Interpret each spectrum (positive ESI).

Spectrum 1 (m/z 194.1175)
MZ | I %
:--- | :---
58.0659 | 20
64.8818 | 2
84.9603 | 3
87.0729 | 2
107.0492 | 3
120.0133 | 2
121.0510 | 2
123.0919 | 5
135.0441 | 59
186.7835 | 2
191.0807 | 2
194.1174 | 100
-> Tentatively (4-carboxyphenyl)methyl-trimethylazanium, C[N+](C)(C)Cc1ccc(C(=O)O)cc1 (C11H16NO2, [M]+). Confidence 0.56. RT 158 s.
Fragment ions: 58.0659 C3H8N+; 107.0492 C7H7O+; 135.0441 C8H7O2+; 194.1174 precursor
Possible structures for C11H16NO2 [M]+ (probability): (4-carboxyphenyl)methyl-trimethylazanium, C[N+](C)(C)Cc1ccc(C(=O)O)cc1 (56%); (3-carboxyphenyl)methyl-trimethylazanium, C[N+](C)(C)Cc1cccc(C(=O)O)c1 (6%); none of these (38%)

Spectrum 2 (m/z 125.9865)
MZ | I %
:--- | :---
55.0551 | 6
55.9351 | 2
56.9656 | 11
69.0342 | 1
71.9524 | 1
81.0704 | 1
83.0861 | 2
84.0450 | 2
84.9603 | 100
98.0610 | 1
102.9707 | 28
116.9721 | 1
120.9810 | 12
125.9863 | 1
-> Likely calcium adduct ion: CaC3H4NO2+. Confidence 0.65. RT 159 s.

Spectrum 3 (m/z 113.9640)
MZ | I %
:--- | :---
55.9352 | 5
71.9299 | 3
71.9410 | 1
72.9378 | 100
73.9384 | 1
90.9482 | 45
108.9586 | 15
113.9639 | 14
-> Likely iron adduct ion: FeC2H4NO+. Confidence 0.97. RT 159 s.

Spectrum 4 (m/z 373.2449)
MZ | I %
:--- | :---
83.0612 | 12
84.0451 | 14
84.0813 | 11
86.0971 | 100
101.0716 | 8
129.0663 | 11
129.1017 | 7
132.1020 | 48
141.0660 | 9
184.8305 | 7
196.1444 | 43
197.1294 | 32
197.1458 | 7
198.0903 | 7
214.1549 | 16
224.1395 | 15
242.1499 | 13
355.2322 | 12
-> Tentatively Gln-Leu-Ile, CCC(C)C(NC(=O)C(CC(C)C)NC(=O)C(N)CCC(N)=O)C(=O)O or a related isomer (C17H32N4O5, [M+H]+). Confidence 0.52. RT 160 s.
Fragment ions: 83.0612 C4H7N2+; 84.0451 C4H6NO+; 84.0813 C5H10N+; 86.0971 C5H12N+; 101.0716 C4H9N2O+; 129.0663 C5H9N2O2+; 129.1017 C6H13N2O+; 132.1020 C6H14NO2+; 141.0660 C6H9N2O2+; 196.1444 C10H18N3O+; 197.1294 C10H17N2O2+; 214.1549 C10H20N3O2+; 224.1395 C11H18N3O2+; 242.1499 C11H20N3O3+
Possible structures for C17H32N4O5 [M+H]+ (probability): Gln-Ile-Leu, CCC(C)C(NC(=O)C(N)CCC(N)=O)C(=O)NC(CC(C)C)C(=O)O (8%); Gln-Leu-Ile, CCC(C)C(NC(=O)C(CC(C)C)NC(=O)C(N)CCC(N)=O)C(=O)O (5%); Gln-Leu-Leu, CC(C)CC(NC(=O)C(CC(C)C)NC(=O)C(N)CCC(N)=O)C(=O)O (5%); none of these (82%)

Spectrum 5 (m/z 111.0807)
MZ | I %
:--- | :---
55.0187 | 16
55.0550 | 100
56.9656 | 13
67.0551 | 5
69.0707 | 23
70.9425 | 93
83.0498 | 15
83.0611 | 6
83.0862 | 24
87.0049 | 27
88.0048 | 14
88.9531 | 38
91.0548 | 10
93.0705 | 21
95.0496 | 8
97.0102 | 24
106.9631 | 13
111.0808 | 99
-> Ion formula C7H11O+; adduct and structure open. RT 162 s.

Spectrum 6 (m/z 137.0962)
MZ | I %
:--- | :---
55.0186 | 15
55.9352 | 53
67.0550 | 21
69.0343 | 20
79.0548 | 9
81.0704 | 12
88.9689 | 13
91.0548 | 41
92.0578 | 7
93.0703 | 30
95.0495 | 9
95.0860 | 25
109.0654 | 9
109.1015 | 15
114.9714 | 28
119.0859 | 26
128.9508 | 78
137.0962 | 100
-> Ion formula C9H13O+; adduct and structure open. Confidence 1.00. RT 163 s.
Fragment ions: 55.0186 C3H3O+; 67.0550 C5H7+; 69.0343 C4H5O+; 79.0548 C6H7+; 81.0704 C6H9+; 91.0548 C7H7+; 93.0703 C7H9+; 95.0495 C6H7O+; 95.0860 C7H11+; 109.0654 C7H9O+; 109.1015 C8H13+; 119.0859 C9H11+; 137.0962 precursor

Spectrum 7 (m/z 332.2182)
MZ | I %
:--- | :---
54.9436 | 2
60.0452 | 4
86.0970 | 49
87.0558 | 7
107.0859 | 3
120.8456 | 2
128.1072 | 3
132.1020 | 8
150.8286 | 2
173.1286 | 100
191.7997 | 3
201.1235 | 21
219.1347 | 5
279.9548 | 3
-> Tentatively Ser-Ile-Leu, CCC(C)C(NC(=O)C(N)CO)C(=O)NC(CC(C)C)C(=O)O or a related isomer (C15H29N3O5, [M+H]+). Confidence 0.51. RT 164 s.
Fragment ions: 60.0452 C2H6NO+; 86.0970 C5H12N+; 87.0558 C3H7N2O+; 132.1020 C6H14NO2+; 173.1286 C8H17N2O2+; 201.1235 C9H17N2O3+; 219.1347 C9H19N2O4+
Possible structures for C15H29N3O5 [M+H]+ (probability): Ser-Ile-Ile, CCC(C)C(NC(=O)C(NC(=O)C(N)CO)C(C)CC)C(=O)O (16%); Ser-Ile-Leu, CCC(C)C(NC(=O)C(N)CO)C(=O)NC(CC(C)C)C(=O)O (10%); Ser-Leu-Leu, CC(C)CC(NC(=O)C(CC(C)C)NC(=O)C(N)CO)C(=O)O (4%); Ser-Leu-Ile, CCC(C)C(NC(=O)C(CC(C)C)NC(=O)C(N)CO)C(=O)O (4%); none of these (66%)

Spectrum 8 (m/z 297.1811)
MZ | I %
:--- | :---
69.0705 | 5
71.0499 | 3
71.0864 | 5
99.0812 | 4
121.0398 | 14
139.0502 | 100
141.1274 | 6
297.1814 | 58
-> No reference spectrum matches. Ranked ion formulas (unconfirmed): C15H25N2O4+, score 0.63. The first would be C15H24N2O4 as [M+H]+. Under C15H25N2O4+: assigned ions: 141.1274 C9H17O+, 139.0502 C6H7N2O2+, 121.0398 C6H5N2O+, 71.0864 C5H11+, 69.0705 C5H9+. RT 165 s.

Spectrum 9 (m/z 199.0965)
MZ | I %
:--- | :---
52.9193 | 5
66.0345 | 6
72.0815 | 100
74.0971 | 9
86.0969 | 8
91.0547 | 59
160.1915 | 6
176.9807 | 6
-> Ion formula C10H15O4+; adduct and structure open. This scan alone may not settle the call. Some main peaks are unassigned, so the spectrum may be mixed. RT 167 s.

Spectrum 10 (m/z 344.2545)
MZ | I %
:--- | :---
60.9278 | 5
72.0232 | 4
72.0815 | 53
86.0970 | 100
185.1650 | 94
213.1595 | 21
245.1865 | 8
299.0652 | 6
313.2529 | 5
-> Tentatively Val-Leu-Ile, CCC(C)C(NC(=O)C(CC(C)C)NC(=O)C(N)C(C)C)C(=O)O or a related isomer (C17H33N3O4, [M+H]+). Confidence 0.52. RT 167 s.
Fragment ions: 72.0815 C4H10N+; 86.0970 C5H12N+; 185.1650 C10H21N2O+; 213.1595 C11H21N2O2+; 245.1865 C12H25N2O3+
Possible structures for C17H33N3O4 [M+H]+ (probability): Val-Ile-Ile, CCC(C)C(NC(=O)C(NC(=O)C(N)C(C)C)C(C)CC)C(=O)O (6%); Val-Ile-Leu, CCC(C)C(NC(=O)C(N)C(C)C)C(=O)NC(CC(C)C)C(=O)O (4%); Val-Leu-Ile, CCC(C)C(NC(=O)C(CC(C)C)NC(=O)C(N)C(C)C)C(=O)O (3%); none of these (87%)

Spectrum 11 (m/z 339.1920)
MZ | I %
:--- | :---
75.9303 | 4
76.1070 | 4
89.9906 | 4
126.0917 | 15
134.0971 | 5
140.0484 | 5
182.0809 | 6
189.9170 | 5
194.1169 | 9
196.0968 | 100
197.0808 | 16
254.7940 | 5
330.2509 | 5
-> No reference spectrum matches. Ranked ion formulas (unconfirmed): C17H27N2O5+, score 0.12. Small ions: 134.0971 C9H12N+, 126.0917 C7H12NO+. RT 168 s.

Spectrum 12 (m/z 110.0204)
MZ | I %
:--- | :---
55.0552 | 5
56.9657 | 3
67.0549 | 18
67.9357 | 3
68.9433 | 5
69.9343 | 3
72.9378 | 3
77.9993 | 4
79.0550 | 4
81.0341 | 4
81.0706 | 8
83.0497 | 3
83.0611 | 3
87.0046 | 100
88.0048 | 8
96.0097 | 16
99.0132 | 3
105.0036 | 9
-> Likely magnesium adduct ion: MgC2H4N3O+. This scan alone may not settle the call. Confidence 0.89. RT 172 s.

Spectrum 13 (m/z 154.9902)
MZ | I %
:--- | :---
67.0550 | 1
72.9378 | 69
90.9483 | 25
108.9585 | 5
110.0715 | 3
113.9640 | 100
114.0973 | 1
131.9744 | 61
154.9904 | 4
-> Likely inorganic or metal-containing ion. Confidence 0.80. RT 175 s.

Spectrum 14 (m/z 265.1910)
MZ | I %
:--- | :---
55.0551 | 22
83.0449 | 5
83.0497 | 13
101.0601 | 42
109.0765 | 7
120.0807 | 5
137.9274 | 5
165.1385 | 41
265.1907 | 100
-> Tentative composition C15H25N2O2+. Confidence 0.63. RT 178 s.
Fragment ions: 55.0551 C4H7+; 83.0497 C5H7O+; 101.0601 C5H9O2+; 109.0765 C6H9N2+; 120.0807 C8H10N+; 165.1385 C10H17N2+; 265.1907 precursor

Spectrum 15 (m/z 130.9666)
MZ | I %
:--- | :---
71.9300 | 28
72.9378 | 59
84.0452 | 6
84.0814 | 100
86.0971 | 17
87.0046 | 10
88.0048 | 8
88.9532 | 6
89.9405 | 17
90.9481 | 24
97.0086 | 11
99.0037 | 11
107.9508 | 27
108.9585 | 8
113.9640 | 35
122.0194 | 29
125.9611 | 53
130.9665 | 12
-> Likely inorganic or metal-containing ion. Confidence 0.80. RT 182 s.

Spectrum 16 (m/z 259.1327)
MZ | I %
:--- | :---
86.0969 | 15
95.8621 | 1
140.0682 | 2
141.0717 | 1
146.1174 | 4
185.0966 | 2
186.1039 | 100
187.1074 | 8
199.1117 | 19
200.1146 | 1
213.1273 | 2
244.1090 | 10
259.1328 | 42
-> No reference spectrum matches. No formula scored well. Neutral losses: C2H4O2 to 199.1117. Small ions: 86.0969 C5H12N+. RT 182 s.

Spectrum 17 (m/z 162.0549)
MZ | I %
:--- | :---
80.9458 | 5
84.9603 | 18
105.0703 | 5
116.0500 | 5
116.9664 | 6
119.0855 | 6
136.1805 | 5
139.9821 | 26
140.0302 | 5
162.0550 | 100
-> Tentative composition C9H8NO2+. This scan alone may not settle the call. RT 183 s.

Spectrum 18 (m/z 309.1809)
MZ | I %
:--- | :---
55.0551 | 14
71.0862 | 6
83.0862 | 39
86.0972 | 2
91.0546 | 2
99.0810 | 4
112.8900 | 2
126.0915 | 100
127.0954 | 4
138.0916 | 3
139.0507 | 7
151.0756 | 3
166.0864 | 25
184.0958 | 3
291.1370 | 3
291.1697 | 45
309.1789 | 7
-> Tentative composition C19H26NaO2+. This ion alone may not settle the call. RT 185 s.

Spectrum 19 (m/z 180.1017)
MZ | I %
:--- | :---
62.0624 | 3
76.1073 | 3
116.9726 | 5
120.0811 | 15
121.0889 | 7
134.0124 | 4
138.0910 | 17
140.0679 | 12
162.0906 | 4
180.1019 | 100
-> Ion formula C10H14NO2+; adduct and structure open. This scan alone may not settle the call. Confidence 0.97. RT 186 s.
Fragment ions: 120.0811 C8H10N+; 121.0889 C8H11N+•; 138.0910 C8H12NO+; 180.1019 precursor

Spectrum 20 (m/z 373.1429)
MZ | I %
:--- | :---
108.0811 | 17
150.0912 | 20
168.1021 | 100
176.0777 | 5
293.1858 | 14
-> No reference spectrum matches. Ranked ion formulas (unconfirmed): C16H25N2O6S+, score 0.51. The first would be C16H24N2O6S as [M+H]+. Under C16H25N2O6S+: main product ions: 293.1858 C16H25N2O3+, 168.1021 C9H14NO2+, 150.0912 C9H12NO+, 108.0811 C7H10N+. RT 187 s.

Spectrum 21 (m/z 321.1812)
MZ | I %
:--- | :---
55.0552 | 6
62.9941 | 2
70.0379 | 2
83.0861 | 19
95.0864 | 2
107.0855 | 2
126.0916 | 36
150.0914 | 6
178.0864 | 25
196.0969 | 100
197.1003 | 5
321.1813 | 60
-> Tentative composition C17H25N2O4+. Confidence 0.81. RT 188 s.
Fragment ions: 55.0552 C4H7+; 83.0861 C6H11+; 126.0916 C7H12NO+; 150.0914 C9H12NO+; 178.0864 C10H12NO2+; 196.0969 C10H14NO3+; 321.1813 precursor

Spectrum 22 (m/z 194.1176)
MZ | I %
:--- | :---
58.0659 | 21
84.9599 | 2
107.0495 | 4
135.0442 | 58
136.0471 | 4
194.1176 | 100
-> Tentatively (4-carboxyphenyl)methyl-trimethylazanium, C[N+](C)(C)Cc1ccc(C(=O)O)cc1 (C11H16NO2, [M]+). Confidence 0.58. RT 189 s.
Fragment ions: 58.0659 C3H8N+; 107.0495 C7H7O+; 135.0442 C8H7O2+; 194.1176 precursor
Possible structures for C11H16NO2 [M]+ (probability): (4-carboxyphenyl)methyl-trimethylazanium, C[N+](C)(C)Cc1ccc(C(=O)O)cc1 (58%); (3-carboxyphenyl)methyl-trimethylazanium, C[N+](C)(C)Cc1cccc(C(=O)O)c1 (6%); none of these (36%)

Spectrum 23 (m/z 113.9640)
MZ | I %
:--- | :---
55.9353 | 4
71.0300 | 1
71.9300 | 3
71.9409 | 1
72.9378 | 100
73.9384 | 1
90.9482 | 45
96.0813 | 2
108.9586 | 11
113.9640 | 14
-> Likely iron adduct ion: FeC2H4NO+. Confidence 0.97. RT 189 s.

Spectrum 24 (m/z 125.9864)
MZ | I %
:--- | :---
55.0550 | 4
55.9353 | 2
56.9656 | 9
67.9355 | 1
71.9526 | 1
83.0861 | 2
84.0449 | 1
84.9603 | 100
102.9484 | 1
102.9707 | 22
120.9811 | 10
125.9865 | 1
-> Likely calcium adduct ion: CaC3H4NO2+. Confidence 0.65. RT 189 s.

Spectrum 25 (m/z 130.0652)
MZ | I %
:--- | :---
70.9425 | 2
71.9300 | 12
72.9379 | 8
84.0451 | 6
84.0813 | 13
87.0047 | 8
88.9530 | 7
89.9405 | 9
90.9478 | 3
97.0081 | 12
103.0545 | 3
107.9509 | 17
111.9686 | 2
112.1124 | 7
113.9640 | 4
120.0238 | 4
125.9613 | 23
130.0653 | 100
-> Tentative composition C9H8N+. RT 190 s.

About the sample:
Organism: Rattus norvegicus
MS platform: Q Exactive
Preparation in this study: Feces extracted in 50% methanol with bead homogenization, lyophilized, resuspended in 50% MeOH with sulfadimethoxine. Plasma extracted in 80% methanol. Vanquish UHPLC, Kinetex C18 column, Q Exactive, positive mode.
Treatment: prebiotic diet (GOS and polydextrose)
Sleep: ad libitum
Strain: Sprague Dawley
Time: time point 4
Extract: methanol-water methanol-water (1:1)
Latitude and longitude as deposited: 42.06 N, 87.67 W
Material: feces
Method: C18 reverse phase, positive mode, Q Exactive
Dataset: ONR Primary - Stool and Plasma
